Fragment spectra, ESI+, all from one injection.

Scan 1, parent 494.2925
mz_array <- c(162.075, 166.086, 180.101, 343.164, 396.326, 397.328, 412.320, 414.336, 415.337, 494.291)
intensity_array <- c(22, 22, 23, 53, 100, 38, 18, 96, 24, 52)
ion <- c("C6H12NO4+", "C9H12NO2+", "C10H14NO2+", NA, "C27H42NO+ loss of H2O4S", NA, "C27H42NO2+ loss of H2O3S", "C27H44NO2+ loss of SO3", NA, "precursor")
Assignment: Ion formula probably C27H44NO5S+. It comes off at 327 s.

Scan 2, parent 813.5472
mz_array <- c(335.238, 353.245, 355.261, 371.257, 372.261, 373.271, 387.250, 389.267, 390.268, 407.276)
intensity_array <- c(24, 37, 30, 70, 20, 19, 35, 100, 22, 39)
ion <- c("C24H31O+", "C24H33O2+", "C24H35O2+", "C24H35O3+", NA, "C24H37O3+", "C24H35O4+", "C24H37O4+", NA, "C24H39O5+")
Assignment: Ion formula probably C48H77O10+. This scan alone may not settle the call. It comes off at 370 s.

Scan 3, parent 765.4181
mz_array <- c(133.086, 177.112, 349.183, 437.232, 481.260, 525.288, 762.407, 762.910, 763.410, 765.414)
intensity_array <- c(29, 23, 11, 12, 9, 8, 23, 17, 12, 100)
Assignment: By mass alone: 133.086 C6H13O3+. Commonly read as 133.086 (polyethylene glycol unit), though other structures fit. Formula: undetermined. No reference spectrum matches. It comes off at 305 s.

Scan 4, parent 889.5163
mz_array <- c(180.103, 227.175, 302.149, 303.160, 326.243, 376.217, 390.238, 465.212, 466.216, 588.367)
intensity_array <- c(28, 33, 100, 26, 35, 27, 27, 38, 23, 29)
ion <- c(NA, "C12H23N2O2+", "C16H20N3O3+", NA, "C17H32N3O3+", "C15H30N5O6+", NA, NA, NA, NA)
Assignment: Ion formula probably C47H69N8O9+. It comes off at 350 s.
Possible structures for C47H68N8O9 [M+H]+ (probability): CC(C)CC(N)C(=O)NC(CC(C)C)C(=O)NC(C(=O)NC(C(=O)NC(Cc1ccc(O)cc1)C(=O)N1CCCC1C(=O)NC(Cc1c[nH]c2ccccc12)C(=O)O)C(C)C)C(C)C (0.23) | something else (0.77)

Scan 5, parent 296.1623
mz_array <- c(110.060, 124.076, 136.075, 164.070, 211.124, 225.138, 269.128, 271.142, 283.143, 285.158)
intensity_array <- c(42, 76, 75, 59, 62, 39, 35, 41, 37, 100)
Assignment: By mass alone: 136.075 C8H10NO+, 124.076 C7H10NO+. Commonly read as 136.075 (tyrosine immonium), though other structures fit. Formula: undetermined. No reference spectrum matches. It comes off at 321 s.

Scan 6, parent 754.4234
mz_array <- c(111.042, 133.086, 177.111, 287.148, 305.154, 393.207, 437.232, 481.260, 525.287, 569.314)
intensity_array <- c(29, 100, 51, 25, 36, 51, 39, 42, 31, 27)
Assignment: By mass alone: 133.086 C6H13O3+. Commonly read as 133.086 (polyethylene glycol unit), though other structures fit. Formula: undetermined. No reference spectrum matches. It comes off at 308 s.

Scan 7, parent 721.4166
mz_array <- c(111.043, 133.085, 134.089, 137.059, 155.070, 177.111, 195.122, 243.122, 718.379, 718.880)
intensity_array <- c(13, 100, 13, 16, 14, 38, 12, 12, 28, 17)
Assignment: Ranked ion formulas (unconfirmed): C39H61O12+ (score 0.14, explains 76%). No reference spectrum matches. It comes off at 306 s.

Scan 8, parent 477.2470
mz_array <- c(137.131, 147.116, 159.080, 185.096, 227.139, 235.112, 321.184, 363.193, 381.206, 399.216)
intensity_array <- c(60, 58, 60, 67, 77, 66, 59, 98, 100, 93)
ion <- c("C10H17+", "C11H15+", "C11H11O+", "C13H13O+", NA, NA, NA, "C24H27O3+ loss of C2H10O5", "C24H29O4+ loss of C2H8O4", "C24H31O5+ loss of C2H6O3")
Assignment: Ion formula probably C26H37O8+. It comes off at 337 s.

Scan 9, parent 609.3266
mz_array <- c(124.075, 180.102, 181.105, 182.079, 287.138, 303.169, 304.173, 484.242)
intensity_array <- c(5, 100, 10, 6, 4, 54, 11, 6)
ion <- c("C7H10NO+", "C10H14NO2+", NA, NA, "C16H19N2O3+", "C17H23N2O3+", NA, "C26H34N3O6+ loss of C7H11NO")
Assignment: Ion C33H45N4O7+, likely [M+H]+ of C33H44N4O7; structure open. Likely class: Tetrapyrroles and derivatives. It comes off at 353 s.
Possible structures for C33H44N4O7 [M+H]+ (probability): CCC1=C(C)C(Cc2[nH]c(Cc3[nH]c(CC4NC(=O)C(C)=C4CCO)c(C)c3CCC(=O)O)c(CCC(=O)O)c2C)NC1=O (0.30) | CC=C1C(=O)NC(Cc2[nH]c(Cc3[nH]c(=CC4NC(=O)C(C)C4CC)c(=CO)c3CCC(=O)O)c(CCC(=O)O)c2C)C1C (0.04) | CCC1C(=O)NC(Cc2[nH]c(Cc3[nH]c(C=C4NC(=O)C(C)C4CC)c(C)c3CCC(=O)O)c(CCC(=O)O)c2C)C1=CO (0.04) | something else (0.62)

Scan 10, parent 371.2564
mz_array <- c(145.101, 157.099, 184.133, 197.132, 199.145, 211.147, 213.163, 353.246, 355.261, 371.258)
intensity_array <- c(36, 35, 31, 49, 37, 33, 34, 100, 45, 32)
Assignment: The ion is C24H35O3+. Possibly formed in the source. It comes off at 345 s.

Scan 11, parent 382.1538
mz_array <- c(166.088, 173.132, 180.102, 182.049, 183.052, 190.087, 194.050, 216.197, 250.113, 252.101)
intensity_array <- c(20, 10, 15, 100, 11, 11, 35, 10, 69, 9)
ion <- c(NA, "C13H17+", "C10H14NO2+", "C6H8N5S+", NA, NA, "C7H8N5S+ loss of C9H16O4", NA, "C13H18N2OS+•", "C8H18N3O4S+ loss of C8H6N2")
Assignment: Ion C16H24N5O4S+, likely [M+H]+ of C16H23N5O4S; structure open. Likely class: Purine nucleosides. It comes off at 359 s.
Possible structures for C16H23N5O4S [M+H]+ (probability): CSc1nc(NCC=C(C)C)c2ncn(C3OC(CO)C(O)C3O)c2n1 (0.48) | C=C(C)CCNc1nc(SC)nc2c1ncn2C1OC(CO)C(O)C1O (0.07) | something else (0.45)

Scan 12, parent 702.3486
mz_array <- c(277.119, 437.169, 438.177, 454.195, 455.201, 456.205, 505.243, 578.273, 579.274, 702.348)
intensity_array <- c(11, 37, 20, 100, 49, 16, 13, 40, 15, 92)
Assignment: Ranked ion formulas (unconfirmed): C41H47F3N3O4+ (score 0.83, explains 100%). The first would be C41H46F3N3O4 as [M+H]+. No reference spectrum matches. It comes off at 343 s.

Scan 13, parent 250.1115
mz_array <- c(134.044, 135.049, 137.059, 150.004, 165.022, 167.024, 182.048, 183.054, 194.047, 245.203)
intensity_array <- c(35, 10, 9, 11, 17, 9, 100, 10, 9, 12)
ion <- c(NA, NA, NA, NA, "C6H5N4S+ loss of C5H11N", NA, "C6H8N5S+ loss of C5H8", NA, NA, NA)
Assignment: Ion formula probably C11H16N5S+. It comes off at 345 s.
Possible structures for C11H15N5S [M+H]+ (probability): N-(3-methylbut-2-enyl)-2-methylsulfanyl-7H-purin-6-amine, CSc1nc(NCC=C(C)C)c2[nH]cnc2n1 (0.23) | something else (0.77)

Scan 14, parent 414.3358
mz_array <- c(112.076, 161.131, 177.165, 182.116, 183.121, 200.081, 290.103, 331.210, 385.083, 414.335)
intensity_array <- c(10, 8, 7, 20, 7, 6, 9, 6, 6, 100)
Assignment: Ion formula probably C27H44NO2+. It comes off at 356 s.

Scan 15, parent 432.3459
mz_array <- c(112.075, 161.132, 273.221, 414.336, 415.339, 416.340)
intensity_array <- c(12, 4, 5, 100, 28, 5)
ion <- c("C6H10NO+", "C12H17+", "C19H29O+ loss of C8H17NO2", "C27H44NO2+ loss of H2O", NA, NA)
Assignment: Tentatively CC1CNC2C(C)C3C(CC4C5CCC6CC(O)CCC6(C)C5CCC43C)OC2(O)C1 or a related isomer (C27H45NO3, [M+H]+). Likely class: Steroids and steroid derivatives. It comes off at 356 s.
Possible structures for C27H45NO3 [M+H]+ (probability): CC1CNC2C(C)C3C(CC4C5CCC6CC(O)CCC6(C)C5CCC43C)OC2(O)C1 (0.35) | CC1CNC2(CC1O)OC1CC3C4CCC5CC(O)CCC5(C)C4CCC3(C)C1C2C (0.06) | Peimine, CC1CCC2N(C1)CC1C3CC4C(CC(O)C5CC(O)CCC54C)C3CCC1C2(C)O (0.03) | something else (0.56)

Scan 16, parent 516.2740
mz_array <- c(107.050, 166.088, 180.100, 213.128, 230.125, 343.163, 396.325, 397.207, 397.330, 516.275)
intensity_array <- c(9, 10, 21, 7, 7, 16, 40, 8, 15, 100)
ion <- c(NA, NA, "C10H14NO2+", NA, NA, NA, "C25H43NNaO+ loss of C2O4S", "C24H31NO2S+•", NA, "precursor")
Assignment: Ion formula probably C27H43NNaO5S+. This ion alone may not settle the call. It comes off at 334 s.

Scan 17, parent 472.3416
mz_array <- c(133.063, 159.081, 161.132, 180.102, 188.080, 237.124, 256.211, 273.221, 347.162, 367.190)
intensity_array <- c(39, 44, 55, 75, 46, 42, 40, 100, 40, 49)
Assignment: Ion formula probably C29H46NO4+. Much of the strong signal is not assigned to this ion. It comes off at 353 s.

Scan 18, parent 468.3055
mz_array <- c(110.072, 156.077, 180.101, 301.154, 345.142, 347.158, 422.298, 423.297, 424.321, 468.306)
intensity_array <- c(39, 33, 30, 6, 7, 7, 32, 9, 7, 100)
ion <- c("C5H8N3+", "C6H10N3O2+", "C10H14NO2+", NA, NA, NA, "C23H40N3O4+ loss of CH2O2", NA, NA, "precursor")
Assignment: Ion C24H42N3O6+, likely [M+H]+ of C24H41N3O6; structure open. It comes off at 316 s.

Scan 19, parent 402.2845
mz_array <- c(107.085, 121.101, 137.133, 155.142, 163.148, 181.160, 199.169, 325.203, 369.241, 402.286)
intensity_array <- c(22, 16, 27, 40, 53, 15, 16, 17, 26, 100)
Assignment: The ion is C21H40NO6+. This scan alone may not settle the call. It comes off at 359 s.

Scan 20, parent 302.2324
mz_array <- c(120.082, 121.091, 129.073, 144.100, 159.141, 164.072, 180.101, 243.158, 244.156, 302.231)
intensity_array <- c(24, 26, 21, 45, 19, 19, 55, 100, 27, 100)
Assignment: Ion formula probably C16H32NO4+. Much of the strong signal is not assigned to this ion. It comes off at 335 s.

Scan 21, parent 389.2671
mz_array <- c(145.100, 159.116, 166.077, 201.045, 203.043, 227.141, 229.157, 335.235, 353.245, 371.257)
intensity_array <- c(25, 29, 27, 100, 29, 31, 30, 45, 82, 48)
ion <- c("C11H13+", "C12H15+", "C13H10+•", NA, NA, "C16H19O+ loss of C8H18O3", NA, "C24H31O+ loss of 3 H2O", "C24H33O2+ loss of 2 H2O", "C24H35O3+ loss of H2O")
Assignment: The ion is C24H37O4+. Likely class: Steroids and steroid derivatives. It comes off at 370 s.

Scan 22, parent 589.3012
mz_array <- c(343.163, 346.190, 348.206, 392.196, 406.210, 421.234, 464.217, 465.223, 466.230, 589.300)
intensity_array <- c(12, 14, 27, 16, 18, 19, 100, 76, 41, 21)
ion <- c("C19H23N2O4+", "C22H24N3O+", "C22H26N3O+", "C23H26N3O3+ loss of C10H15NO3", "C24H28N3O3+ loss of C9H13NO3", NA, "C26H30N3O5+ loss of C7H11NO", "C28H33O6+ loss of C5H8N4", "C26H32N3O5+ loss of C7H9NO", "precursor")
Assignment: Ion C33H41N4O6+, likely [M+H]+ of C33H40N4O6; structure open. Likely class: Tetrapyrroles and derivatives. It comes off at 365 s.
Possible structures for C33H40N4O6 [M+H]+ (probability): CC=C1C(=CC2=NC(=Cc3[nH]c(CC4NC(=O)C(CC)=C4C)c(C)c3CCC(=O)O)C(CCC(=O)O)=C2C)NC(=O)C1C (in silico) (0.13) | something else (0.87)

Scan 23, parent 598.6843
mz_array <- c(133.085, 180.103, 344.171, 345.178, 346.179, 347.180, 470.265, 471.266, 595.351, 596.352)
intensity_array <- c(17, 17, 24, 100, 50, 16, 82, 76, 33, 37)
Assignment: Formula: undetermined. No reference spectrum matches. It comes off at 326 s.

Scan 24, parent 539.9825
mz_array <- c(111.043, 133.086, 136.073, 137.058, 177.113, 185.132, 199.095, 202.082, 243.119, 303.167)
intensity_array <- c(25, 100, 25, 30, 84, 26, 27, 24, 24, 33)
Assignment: By mass alone: 133.086 C6H13O3+. Commonly read as 133.086 (polyethylene glycol unit), though other structures fit. Formula: undetermined. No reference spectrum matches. It comes off at 316 s.

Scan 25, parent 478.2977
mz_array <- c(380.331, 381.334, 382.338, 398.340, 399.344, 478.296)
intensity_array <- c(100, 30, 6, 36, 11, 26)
ion <- c("C27H42N+ loss of H2O4S", NA, NA, "C27H44NO+ loss of SO3", NA, "precursor")
Assignment: Ion formula probably C27H44NO4S+. Likely class: Steroids and steroid derivatives. It comes off at 355 s.

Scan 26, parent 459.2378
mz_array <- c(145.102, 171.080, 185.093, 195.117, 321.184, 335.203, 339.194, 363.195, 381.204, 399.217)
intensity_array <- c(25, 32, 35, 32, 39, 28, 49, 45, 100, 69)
ion <- c(NA, "C12H11O+", NA, "C15H15+", "C22H25O2+ loss of C4H10O5", NA, "C22H27O3+ loss of C4H8O4", "C24H27O3+ loss of C2H8O4", "C24H29O4+ loss of C2H6O3", "C24H31O5+ loss of C2H4O2")
Assignment: Ion C26H35O7+, likely [M+H]+ of C26H34O7; structure open. It comes off at 360 s.
Possible structures for C26H34O7 [M+H]+ (probability): CC(=O)OC1CCC2(C)C(CCC3C2C(O)C(=O)C2(C)C(c4ccc(=O)oc4)CCC32O)C1 (0.07) | CC(=O)OC1CC2(O)C3CCC4CC(O)CCC4(C)C3CC(=O)C2(C)C1c1ccc(=O)oc1 (0.03) | something else (0.90)

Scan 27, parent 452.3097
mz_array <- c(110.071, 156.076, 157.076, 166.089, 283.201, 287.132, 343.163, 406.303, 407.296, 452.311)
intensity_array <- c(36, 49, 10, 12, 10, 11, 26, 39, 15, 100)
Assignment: Ion formula probably C24H42N3O5+. This scan alone may not settle the call. It comes off at 349 s.

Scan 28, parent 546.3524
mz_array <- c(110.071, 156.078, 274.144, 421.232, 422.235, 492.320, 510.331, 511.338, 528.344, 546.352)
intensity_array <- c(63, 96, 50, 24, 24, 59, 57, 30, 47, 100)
ion <- c("C5H8N3+", NA, "C16H20NO3+", "C22H33N2O6+ loss of C8H15N", NA, "C30H42N3O3+ loss of 3 H2O", "C30H44N3O4+ loss of 2 H2O", "C30H45N3O4+•", "C30H46N3O5+ loss of H2O", "precursor")
Assignment: Likely His-CA, CC(CCC(=O)NC(Cc1cnc[nH]1)C(=O)O)C1CCC2C3C(O)CC4CC(O)CCC4(C)C3CC(O)C12C or a close isomer (C30H47N3O6, [M+H]+). Likely class: Steroids and steroid derivatives. It comes off at 338 s.
Possible structures for C30H47N3O6 [M+H]+ (probability): His-CA, CC(CCC(=O)NC(Cc1cnc[nH]1)C(=O)O)C1CCC2C3C(O)CC4CC(O)CCC4(C)C3CC(O)C12C (0.25) | CC(CCC(=O)O)C1CCC2C3C(O)CC4CC(NC(Cc5cnc[nH]5)C(=O)O)CCC4(C)C3CC(O)C12C (0.24) | CC(CCC(=O)c1ncc(CC(N)C(=O)O)[nH]1)C1CCC2C3C(O)CC4CC(O)CCC4(C)C3CC(O)C12C (0.05) | something else (0.46)

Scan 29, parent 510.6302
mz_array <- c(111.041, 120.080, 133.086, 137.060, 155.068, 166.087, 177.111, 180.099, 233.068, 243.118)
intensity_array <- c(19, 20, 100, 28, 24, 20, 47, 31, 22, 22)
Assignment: By mass alone: 133.086 C6H13O3+, 120.080 C8H10N+. Commonly read as 133.086 (polyethylene glycol unit), 120.080 (phenylalanine immonium), though other structures fit. Formula: undetermined. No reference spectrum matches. It comes off at 311 s.

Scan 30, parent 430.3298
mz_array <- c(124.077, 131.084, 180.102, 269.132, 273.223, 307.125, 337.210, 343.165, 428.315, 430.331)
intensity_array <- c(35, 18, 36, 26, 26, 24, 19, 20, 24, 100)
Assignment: The ion is C27H44NO3+. This scan alone may not settle the call. Much of the strong signal is not assigned to this ion. It comes off at 317 s.

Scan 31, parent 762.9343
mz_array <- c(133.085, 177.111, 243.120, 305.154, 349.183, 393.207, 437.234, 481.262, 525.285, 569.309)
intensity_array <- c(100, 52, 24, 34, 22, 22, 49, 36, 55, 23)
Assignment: Formula: undetermined. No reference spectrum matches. It comes off at 309 s.

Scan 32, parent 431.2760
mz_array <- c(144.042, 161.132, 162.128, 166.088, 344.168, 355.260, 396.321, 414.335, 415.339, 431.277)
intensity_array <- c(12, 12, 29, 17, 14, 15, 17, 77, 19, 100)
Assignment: By mass alone: 162.128 C11H16N+, 161.132 C12H17+. Formula: undetermined. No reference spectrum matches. It comes off at 363 s.

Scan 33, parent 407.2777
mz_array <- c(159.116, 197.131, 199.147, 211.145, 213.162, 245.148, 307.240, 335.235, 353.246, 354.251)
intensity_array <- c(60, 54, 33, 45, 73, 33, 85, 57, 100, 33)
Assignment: The ion is C24H39O5+. This scan alone may not settle the call. It comes off at 348 s.

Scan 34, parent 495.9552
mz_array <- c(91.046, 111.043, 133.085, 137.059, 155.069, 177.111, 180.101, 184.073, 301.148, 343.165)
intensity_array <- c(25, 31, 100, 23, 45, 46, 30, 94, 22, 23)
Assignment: Formula: undetermined. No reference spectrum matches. It comes off at 308 s.

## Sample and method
Listed for the study as a whole: Homo sapiens, Rattus norvegicus
MS platform: maXis
Preparation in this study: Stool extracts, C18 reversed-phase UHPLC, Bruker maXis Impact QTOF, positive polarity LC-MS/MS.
Material: stool
Method: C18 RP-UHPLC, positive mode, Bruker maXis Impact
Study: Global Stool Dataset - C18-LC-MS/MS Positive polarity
